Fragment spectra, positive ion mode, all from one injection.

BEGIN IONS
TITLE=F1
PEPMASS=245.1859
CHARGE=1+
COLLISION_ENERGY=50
86.0963 100 C5H12N+
70.0650 19 C4H8N+
69.0701 6 C5H9+
84.0807 5 C5H10N+
120.0805 4
98.0601 3
END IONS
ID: Tentatively H-Leu-Ile-OH, CCC(C)C(NC(=O)C(N)CC(C)C)C(=O)O or a related isomer (C12H24N2O3, [M+H]+). Likely class: Carboxylic acids and derivatives. tR 14.4 min.

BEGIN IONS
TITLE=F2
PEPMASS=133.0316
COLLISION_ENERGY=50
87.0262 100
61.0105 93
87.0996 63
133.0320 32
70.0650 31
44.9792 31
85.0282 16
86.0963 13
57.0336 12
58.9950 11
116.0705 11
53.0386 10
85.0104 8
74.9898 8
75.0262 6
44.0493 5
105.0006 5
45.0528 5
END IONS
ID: Mass differences fit CH2O2 to 87.0262. By mass alone: 85.0282 C4H5O2+, 57.0336 C3H5O+, 53.0386 C4H5+. The spectrum may be mixed. tR 14.4 min.

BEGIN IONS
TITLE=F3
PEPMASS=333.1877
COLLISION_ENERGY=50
84.0807 100 C5H10N+
70.0650 85 C4H8N+
91.0542 78 C7H7+
84.0443 60 C4H6NO+
58.0651 48 C3H8N+
130.0863 40 C6H12NO2+
92.0575 37
129.1027 36 C6H13N2O+
102.0551 36 C4H8NO2+
241.2718 25
159.0766 23 C6H11N2O3+
333.1842 22 C12H25N6O5+ (precursor)
174.1281 21
98.0966 19 C6H12N+
141.0656 18 C6H9N2O2+
147.1128 18 C6H15N2O2+
83.1124 13
280.2795 13
END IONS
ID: C12H25N6O5+; most likely C12H24N6O5 as [M+H]+. No structure assigned. This scan alone may not settle the call. The spectrum may be mixed. tR 14.4 min.
Candidates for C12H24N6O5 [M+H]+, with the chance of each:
  Arg-Thr-Gly, CC(O)C(NC(=O)C(N)CCCN=C(N)N)C(=O)NCC(=O)O, p=0.30
  other, p=0.70

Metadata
Acquired on: Thermo Orbitrap Exploris 240
Sample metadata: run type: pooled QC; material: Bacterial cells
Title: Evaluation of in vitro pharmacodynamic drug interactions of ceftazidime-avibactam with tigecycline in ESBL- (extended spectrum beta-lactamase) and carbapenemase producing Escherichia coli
